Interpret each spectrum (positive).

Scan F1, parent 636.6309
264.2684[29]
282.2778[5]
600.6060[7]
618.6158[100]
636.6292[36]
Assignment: A weak lead: Cer 41:1;O2, C41H81NO3, [M+H]+. Confidence 0.55. tR 8.8 min.
Annotated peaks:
- 264.2684 = C18H34N+
- 282.2778 = C18H36NO+
- 600.6060 = C41H78NO+
- 618.6158 = C41H80NO2+
- 636.6292 = C41H82NO3+ (precursor)

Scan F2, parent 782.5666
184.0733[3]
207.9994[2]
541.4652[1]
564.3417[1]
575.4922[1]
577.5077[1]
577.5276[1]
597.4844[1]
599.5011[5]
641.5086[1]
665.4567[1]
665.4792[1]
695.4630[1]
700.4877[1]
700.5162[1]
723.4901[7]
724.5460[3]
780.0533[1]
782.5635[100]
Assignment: Best ion formula, uncertain: C44H81NO8P+. Likely class: Glycerophospholipids. Confidence 0.74. tR 5.5 min.
Annotated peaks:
- 184.0733 = C5H15NO4P+
- 207.9994 = C5H7NO6P+
- 577.5276 = C34H74O4P+
- 599.5011 = C39H67O4+
- 665.4792 = C38H68NO6P+•
- 695.4630 = C39H68O8P+
- 700.4877 = C38H71NO8P+
- 782.5635 = C44H81NO8P+ (precursor)

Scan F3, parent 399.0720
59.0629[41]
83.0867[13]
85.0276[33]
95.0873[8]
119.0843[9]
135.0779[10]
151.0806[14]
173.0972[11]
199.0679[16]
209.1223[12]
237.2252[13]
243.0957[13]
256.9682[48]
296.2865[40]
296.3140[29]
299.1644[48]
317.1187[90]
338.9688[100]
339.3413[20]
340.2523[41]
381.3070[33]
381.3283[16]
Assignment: Fragments with one fitting formula: 85.0276 C4H5O2+. tR 1.6 min.

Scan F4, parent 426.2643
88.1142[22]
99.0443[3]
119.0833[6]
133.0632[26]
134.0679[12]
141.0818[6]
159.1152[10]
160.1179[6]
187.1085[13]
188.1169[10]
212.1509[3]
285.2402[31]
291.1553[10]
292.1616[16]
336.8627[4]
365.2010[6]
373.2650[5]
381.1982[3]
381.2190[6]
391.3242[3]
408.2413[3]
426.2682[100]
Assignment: Fragments with one fitting formula: 99.0443 C5H7O2+. tR 1.2 min.

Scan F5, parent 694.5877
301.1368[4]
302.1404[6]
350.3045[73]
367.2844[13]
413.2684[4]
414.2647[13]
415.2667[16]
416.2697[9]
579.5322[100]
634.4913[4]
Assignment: Tentative formulas, best first: C42H81NO4P+ 0.28. tR 3.3 min.

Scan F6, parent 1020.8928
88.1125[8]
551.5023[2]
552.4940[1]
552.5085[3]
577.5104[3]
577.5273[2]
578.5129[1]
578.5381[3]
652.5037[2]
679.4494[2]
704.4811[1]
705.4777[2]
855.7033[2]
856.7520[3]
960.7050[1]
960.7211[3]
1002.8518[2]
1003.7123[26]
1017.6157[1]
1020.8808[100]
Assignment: Best ion formula, uncertain: C66H118NO6+. tR 10.5 min.

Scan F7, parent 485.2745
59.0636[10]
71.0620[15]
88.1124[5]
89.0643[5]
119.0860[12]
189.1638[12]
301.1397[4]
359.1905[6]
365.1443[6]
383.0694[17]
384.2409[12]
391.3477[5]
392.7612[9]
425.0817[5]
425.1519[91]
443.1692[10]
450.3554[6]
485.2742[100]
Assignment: Fragments with one fitting formula: 119.0860 C9H11+, 88.1124 C5H14N+. tR 1.5 min.

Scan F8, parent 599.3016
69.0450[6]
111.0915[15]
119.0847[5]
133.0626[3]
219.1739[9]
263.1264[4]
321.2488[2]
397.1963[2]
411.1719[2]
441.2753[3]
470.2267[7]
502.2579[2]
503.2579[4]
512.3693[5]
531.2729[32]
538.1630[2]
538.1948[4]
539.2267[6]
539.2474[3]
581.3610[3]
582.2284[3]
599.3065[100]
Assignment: Fragments with one fitting formula: 119.0847 C9H11+, 111.0915 C6H11N2+, 69.0450 C3H5N2+. tR 2.2 min.

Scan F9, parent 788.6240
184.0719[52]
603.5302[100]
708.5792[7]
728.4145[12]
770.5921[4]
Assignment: Best ion formula, uncertain: C43H87N3O7P+. tR 5.2 min.

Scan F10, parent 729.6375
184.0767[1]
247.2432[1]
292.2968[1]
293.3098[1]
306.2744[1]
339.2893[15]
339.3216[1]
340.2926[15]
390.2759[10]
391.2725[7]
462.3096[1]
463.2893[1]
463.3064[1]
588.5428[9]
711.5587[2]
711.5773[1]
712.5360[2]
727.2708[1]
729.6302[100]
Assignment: Best ion formula, uncertain: C45H86NaO5+. This ion alone may not settle the call. tR 9.7 min.

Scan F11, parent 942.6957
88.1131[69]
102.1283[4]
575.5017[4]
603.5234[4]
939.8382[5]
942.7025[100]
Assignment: Fragments with one fitting formula: 102.1283 C6H16N+, 88.1131 C5H14N+. tR 10.1 min.

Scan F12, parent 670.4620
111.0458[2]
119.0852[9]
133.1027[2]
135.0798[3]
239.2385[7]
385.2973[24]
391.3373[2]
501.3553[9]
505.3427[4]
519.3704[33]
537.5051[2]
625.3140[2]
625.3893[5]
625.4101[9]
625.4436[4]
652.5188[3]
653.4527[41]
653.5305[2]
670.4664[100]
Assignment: Precursor loses CH3NO to 625.4436. Fragments with one fitting formula: 119.0852 C9H11+. tR 5.0 min.

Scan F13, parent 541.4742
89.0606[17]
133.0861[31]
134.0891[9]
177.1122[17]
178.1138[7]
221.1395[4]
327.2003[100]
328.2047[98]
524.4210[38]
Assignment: Fragments with one fitting formula: 133.0861 C6H13O3+, 89.0606 C4H9O2+. Often a marker: 133.0861 (polyethylene glycol unit), 89.0606 (polyethylene glycol unit); isomers are possible. tR 2.5 min.

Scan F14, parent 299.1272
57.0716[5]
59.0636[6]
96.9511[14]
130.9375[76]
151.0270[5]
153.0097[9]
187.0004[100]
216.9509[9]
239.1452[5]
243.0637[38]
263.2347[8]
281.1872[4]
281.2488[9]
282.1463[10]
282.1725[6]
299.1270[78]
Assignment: Ion C12H28O2PS2+, likely [M+H]+ of C12H27O2PS2; structure open. A better scan would help confirm this. Confidence 0.83. tR 0.1 min.
Annotated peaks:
- 96.9511 = H2O2PS+
- 130.9375 = H4O2PS2+
- 187.0004 = C4H12O2PS2+
- 243.0637 = C8H20O2PS2+
- 299.1270 = C12H28O2PS2+ (precursor)
Chance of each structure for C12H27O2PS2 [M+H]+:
- 1-bis(butylsulfanyl)phosphoryloxybutane, CCCCOP(=O)(SCCCC)SCCCC (14%)
- CC(C)COP(=O)(SCC(C)C)SCC(C)C (10%)
- 2-bis(butan-2-ylsulfanyl)phosphoryloxybutane, CCC(C)OP(=O)(SC(C)CC)SC(C)CC (3%)
- not listed (73%)

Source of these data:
Organism or sample type: Mus musculus
Time: 24 weeks of age
Treatment: high-fat diet, diet reversed to control
Material: sciatic nerve
Strain: C57BL/6
Dataset: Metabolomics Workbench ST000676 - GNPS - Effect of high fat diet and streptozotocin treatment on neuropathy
